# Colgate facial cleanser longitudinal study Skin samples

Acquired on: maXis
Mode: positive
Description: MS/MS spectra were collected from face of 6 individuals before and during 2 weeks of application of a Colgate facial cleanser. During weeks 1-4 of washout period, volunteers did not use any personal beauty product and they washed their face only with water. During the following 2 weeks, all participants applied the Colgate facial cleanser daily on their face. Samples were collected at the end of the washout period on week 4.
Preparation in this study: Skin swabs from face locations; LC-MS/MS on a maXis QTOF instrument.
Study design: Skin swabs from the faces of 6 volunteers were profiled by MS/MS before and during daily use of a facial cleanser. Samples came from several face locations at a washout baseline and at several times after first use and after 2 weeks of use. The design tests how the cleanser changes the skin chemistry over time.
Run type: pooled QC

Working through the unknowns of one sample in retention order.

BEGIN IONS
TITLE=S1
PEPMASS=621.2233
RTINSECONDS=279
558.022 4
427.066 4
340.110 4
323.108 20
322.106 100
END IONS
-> Tentative composition C34H34N2NaO8+. (p = 0.81)

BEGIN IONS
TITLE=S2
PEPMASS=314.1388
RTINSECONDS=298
314.140 11 precursor
286.107 13 C16H16NO4+ loss of C2H4
269.101 14
268.098 100 C16H14NO3+ loss of C2H6O
212.108 4 C14H14NO+
END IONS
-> Likely Coumarin 314, CCOC(=O)c1cc2cc3c4c(c2oc1=O)CCCN4CCC3 (C18H19NO4, [M+H]+). (p = 0.90).
Structure candidates for C18H19NO4 [M+H]+, most likely first: Coumarin 314, CCOC(=O)c1cc2cc3c4c(c2oc1=O)CCCN4CCC3: 90%; something else: 10%

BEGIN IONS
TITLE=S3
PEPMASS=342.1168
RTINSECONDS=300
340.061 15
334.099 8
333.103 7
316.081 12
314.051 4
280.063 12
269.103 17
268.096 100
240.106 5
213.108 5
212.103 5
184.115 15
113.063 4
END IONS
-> Likely metal adduct ion. (p = 0.51)

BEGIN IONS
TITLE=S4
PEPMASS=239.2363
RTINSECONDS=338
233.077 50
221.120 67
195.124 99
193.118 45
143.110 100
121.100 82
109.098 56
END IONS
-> C16H31O+; most likely C16H30O as [M+H]+. No structure assigned. Some main peaks are unassigned, so the spectrum may be mixed.

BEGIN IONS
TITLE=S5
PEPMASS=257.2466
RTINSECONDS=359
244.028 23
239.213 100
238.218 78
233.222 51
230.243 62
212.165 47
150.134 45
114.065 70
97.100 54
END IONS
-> Low-mass fragments fit 97.100 C7H13+.

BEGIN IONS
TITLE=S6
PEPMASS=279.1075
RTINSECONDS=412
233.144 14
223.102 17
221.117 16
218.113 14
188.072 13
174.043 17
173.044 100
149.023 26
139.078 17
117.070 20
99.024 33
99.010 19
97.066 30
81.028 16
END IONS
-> Low-mass fragments fit 97.066 C6H9O+.

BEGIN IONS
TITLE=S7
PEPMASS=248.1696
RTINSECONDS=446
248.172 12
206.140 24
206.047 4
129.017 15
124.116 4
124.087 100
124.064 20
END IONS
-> Tentative composition C12H19N6+. What was isolated is the M+1 isotope of that ion. (p = 0.64)

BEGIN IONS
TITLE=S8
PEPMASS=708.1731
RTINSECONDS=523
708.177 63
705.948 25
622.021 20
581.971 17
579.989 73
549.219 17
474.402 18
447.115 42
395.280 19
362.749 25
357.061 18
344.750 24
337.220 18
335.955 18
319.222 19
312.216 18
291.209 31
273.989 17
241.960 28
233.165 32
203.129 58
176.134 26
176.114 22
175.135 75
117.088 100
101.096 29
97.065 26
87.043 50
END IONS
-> Low-mass fragments fit 87.043 C4H7O2+.
